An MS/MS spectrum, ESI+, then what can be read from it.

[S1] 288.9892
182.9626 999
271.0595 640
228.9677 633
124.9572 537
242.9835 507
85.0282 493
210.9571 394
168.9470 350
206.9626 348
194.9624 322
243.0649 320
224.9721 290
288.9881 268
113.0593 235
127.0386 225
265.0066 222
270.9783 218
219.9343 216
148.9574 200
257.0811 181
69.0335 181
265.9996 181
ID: Losses from the precursor: H2O to 270.9783, CH2O2 to 242.9835, C2H4O2 to 228.9677. By mass alone: 85.0282 C4H5O2+, 69.0335 C4H5O+. No formula scored well. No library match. RT = 21 s

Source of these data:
Species: Alternaria
Mass spectrometer: Q Exactive
Preparation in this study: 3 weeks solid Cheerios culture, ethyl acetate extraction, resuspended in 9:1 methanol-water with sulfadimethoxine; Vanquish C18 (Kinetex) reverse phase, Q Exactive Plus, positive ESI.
Sample metadata: material: fungal culture extract; time: 3 weeks; extract: ethyl acetate; method: C18 reverse phase, positive ESI, Q Exactive
Data set: Chemical and Genetic Fungal Diversity
